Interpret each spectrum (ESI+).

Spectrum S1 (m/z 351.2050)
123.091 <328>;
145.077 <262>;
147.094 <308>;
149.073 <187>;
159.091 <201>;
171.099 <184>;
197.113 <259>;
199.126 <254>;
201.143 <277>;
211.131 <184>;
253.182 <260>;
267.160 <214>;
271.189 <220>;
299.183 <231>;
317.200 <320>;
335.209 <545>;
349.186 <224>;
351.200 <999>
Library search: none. No confident formula. Low-mass fragments fit 159.091 C10H11N2+, 123.091 C7H11N2+. Commonly read as 159.091 (tryptophan immonium), though other structures fit. Eluted at 4.0 min.

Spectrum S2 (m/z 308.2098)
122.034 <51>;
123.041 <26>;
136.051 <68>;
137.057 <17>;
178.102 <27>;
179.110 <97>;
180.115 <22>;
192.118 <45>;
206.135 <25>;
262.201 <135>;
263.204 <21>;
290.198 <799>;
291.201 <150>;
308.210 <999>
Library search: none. Tentative formulas, best first: C13H31N3O3P+ (43% of fragment height). Neutral losses: H2O to 290.198. Eluted at 3.5 min.

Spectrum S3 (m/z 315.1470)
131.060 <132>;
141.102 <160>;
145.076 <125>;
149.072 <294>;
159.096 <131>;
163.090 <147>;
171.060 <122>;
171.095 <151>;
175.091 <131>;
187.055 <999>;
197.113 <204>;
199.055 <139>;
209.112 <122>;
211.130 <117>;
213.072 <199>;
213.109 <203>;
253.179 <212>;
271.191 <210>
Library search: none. No confident formula. Low-mass fragments fit 145.076 C9H9N2+, 141.102 C7H13N2O+, 131.060 C8H7N2+. Eluted at 4.0 min.

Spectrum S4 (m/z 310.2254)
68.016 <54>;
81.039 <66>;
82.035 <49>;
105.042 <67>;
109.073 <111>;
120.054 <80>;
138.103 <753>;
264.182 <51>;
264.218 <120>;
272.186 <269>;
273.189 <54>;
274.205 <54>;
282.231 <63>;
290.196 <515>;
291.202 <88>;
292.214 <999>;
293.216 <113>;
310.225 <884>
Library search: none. No confident formula. Neutral losses: H2O to 292.214. Eluted at 3.4 min.

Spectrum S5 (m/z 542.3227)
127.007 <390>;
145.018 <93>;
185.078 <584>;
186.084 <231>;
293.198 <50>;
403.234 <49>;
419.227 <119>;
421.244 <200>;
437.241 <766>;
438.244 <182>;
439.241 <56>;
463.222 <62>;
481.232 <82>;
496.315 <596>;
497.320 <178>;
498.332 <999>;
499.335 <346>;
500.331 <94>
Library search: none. No confident formula. Neutral losses: CO2 to 498.332, CH2O2 to 496.315. Eluted at 3.4 min.

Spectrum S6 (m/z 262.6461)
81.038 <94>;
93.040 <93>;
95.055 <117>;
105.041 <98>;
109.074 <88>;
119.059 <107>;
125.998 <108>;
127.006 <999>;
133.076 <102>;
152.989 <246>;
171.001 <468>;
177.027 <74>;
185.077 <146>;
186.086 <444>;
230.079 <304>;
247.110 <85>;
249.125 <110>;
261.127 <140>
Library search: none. No confident formula. Eluted at 3.6 min.

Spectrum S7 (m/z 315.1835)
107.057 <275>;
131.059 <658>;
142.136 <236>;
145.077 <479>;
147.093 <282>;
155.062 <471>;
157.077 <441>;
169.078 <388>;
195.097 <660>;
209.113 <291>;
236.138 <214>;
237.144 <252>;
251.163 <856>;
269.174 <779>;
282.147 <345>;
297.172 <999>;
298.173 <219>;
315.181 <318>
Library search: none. No confident formula. Neutral losses: H2O to 297.172. Eluted at 3.9 min.

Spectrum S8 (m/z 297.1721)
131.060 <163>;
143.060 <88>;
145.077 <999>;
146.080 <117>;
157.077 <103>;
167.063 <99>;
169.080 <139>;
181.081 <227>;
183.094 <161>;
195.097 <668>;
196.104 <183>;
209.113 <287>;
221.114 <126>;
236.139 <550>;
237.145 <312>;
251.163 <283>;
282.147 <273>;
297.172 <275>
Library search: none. No confident formula. Low-mass fragments fit 143.060 C9H7N2+, 131.060 C8H7N2+. Eluted at 3.9 min.

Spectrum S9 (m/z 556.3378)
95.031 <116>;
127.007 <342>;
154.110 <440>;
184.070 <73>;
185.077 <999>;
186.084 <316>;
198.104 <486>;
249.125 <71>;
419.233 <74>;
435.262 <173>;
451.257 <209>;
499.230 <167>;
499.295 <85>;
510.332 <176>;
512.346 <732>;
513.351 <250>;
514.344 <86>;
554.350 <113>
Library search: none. No confident formula. Neutral losses: CO2 to 512.346, CH2O2 to 510.332. Eluted at 3.6 min.

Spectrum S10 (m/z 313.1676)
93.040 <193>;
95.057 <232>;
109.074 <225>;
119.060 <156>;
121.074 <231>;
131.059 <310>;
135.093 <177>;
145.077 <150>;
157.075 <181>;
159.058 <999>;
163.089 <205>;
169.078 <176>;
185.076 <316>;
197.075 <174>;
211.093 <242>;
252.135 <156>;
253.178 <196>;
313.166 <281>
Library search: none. No confident formula. Low-mass fragments fit 157.075 C10H9N2+, 119.060 C7H7N2+. Eluted at 4.0 min.

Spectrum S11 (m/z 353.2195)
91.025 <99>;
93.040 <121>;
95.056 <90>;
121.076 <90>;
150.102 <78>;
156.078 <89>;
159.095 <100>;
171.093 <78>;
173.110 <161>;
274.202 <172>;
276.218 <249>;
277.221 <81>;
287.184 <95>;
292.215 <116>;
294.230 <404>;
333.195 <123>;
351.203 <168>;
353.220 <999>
Best ion formula, uncertain: C20H30N2NaO2+. A better scan would help confirm this. Eluted at 4.1 min.

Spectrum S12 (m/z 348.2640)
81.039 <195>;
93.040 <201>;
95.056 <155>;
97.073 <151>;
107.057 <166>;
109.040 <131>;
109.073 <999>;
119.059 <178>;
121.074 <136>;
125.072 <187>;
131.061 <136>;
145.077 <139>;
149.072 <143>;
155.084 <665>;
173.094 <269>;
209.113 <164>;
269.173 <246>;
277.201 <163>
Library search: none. No confident formula. Low-mass fragments fit 125.072 C6H9N2O+, 109.040 C5H5N2O+. Eluted at 3.9 min.

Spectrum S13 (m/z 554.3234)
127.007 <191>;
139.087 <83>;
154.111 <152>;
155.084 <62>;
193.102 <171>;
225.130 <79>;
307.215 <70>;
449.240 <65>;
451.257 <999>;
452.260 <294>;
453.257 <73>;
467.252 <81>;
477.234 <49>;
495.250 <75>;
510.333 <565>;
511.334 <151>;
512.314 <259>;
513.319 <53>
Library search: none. No confident formula. Neutral losses: CO2 to 510.333. Low-mass fragments fit 139.087 C7H11N2O+. Eluted at 3.8 min.

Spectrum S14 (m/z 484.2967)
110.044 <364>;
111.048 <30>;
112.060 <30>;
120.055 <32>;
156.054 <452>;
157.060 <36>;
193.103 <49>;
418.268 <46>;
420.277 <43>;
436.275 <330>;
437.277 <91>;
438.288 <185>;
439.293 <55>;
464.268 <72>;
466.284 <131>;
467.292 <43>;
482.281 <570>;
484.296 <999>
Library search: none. No confident formula. Neutral losses: H2O to 466.284. Low-mass fragments fit 157.060 C6H9N2O3+, 120.055 C6H6N3+. Eluted at 3.3 min.

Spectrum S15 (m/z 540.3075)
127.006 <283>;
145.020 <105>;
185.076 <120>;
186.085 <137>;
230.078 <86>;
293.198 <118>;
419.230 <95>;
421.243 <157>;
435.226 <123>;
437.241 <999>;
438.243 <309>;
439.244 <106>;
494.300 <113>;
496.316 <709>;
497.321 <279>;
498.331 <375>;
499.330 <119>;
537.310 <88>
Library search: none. No confident formula. Neutral losses: CO2 to 496.316, CH2O2 to 494.300. Eluted at 3.5 min.

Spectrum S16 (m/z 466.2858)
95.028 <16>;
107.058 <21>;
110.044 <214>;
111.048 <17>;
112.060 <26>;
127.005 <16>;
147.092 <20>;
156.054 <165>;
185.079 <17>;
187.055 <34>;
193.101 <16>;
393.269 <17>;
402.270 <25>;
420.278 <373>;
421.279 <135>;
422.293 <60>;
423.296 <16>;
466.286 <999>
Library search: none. No confident formula. Neutral losses: CH2O2 to 420.278. Low-mass fragments fit 147.092 C9H11N2+. Eluted at 3.5 min.

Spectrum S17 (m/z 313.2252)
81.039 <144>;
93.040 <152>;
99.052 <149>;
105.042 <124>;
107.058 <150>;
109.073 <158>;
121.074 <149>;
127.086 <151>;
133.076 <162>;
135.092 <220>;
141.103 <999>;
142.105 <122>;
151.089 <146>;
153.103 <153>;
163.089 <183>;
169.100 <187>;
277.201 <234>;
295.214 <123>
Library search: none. No confident formula. Neutral losses: H2O to 295.214. Low-mass fragments fit 153.103 C8H13N2O+, 141.103 C7H13N2O+, 135.092 C8H11N2+, 133.076 C8H9N2+. Eluted at 4.1 min.

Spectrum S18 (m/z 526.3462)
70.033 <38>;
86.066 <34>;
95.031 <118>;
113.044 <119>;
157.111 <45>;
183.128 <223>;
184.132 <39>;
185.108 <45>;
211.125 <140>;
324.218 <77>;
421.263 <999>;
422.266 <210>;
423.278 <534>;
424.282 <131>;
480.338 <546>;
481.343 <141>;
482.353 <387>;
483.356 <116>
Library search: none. No confident formula. Neutral losses: CO2 to 482.353, CH2O2 to 480.338. Eluted at 3.3 min.

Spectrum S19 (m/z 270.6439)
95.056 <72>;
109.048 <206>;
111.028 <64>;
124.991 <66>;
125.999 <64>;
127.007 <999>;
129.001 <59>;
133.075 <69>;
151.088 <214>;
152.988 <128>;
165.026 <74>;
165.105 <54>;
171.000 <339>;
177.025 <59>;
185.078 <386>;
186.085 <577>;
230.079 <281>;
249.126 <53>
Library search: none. No confident formula. Eluted at 3.4 min.

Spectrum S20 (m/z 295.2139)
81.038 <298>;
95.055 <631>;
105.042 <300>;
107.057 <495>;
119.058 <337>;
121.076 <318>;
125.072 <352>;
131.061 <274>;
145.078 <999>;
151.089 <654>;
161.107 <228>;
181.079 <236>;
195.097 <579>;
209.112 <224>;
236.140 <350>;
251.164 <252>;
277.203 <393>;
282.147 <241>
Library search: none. No confident formula. Neutral losses: H2O to 277.203, C3H9N to 236.140. Low-mass fragments fit 161.107 C10H13N2+, 121.076 C7H9N2+. Eluted at 3.8 min.

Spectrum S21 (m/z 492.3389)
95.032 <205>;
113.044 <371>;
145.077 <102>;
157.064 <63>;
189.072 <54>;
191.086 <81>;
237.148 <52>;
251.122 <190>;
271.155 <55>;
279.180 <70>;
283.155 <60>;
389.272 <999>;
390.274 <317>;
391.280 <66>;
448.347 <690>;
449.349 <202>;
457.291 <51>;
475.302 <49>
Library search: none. No confident formula. Neutral losses: CO2 to 448.347. Low-mass fragments fit 145.077 C9H9N2+. Eluted at 3.6 min.

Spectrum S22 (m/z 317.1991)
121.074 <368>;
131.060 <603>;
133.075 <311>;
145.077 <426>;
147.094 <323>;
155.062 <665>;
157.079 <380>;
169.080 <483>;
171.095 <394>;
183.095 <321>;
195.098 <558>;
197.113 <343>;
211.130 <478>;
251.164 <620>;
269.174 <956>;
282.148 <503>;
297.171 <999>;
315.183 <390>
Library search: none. No confident formula. Low-mass fragments fit 133.075 C8H9N2+, 131.060 C8H7N2+. Eluted at 3.9 min.

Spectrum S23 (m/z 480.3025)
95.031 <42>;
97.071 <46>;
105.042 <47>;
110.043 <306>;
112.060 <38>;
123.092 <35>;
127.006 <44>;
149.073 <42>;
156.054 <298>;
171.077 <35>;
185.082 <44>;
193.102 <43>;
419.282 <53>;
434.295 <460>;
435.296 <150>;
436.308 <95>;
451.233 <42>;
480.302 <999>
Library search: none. No confident formula. Neutral losses: CH2O2 to 434.295. Low-mass fragments fit 123.092 C7H11N2+. Eluted at 3.8 min.

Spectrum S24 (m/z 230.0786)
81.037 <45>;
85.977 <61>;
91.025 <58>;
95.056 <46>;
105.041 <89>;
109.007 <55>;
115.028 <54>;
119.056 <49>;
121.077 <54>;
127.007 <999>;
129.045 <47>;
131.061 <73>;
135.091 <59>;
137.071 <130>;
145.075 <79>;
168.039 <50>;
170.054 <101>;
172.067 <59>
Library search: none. No confident formula. Low-mass fragments fit 137.071 C7H9N2O+. Eluted at 3.6 min.

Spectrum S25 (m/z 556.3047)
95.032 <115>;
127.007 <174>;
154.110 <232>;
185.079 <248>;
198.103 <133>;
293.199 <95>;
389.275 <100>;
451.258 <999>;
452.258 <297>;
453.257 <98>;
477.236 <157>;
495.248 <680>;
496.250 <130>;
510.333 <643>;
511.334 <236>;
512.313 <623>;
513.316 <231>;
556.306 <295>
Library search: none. No confident formula. Neutral losses: CO2 to 512.313. Eluted at 3.7 min.

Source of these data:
Organism listed for the study: Several mushrooms species
MS platform: impact HD
This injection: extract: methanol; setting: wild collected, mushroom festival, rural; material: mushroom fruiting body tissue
Project: Mount Pisgah Mushrooms 2019 Samples
MassIVE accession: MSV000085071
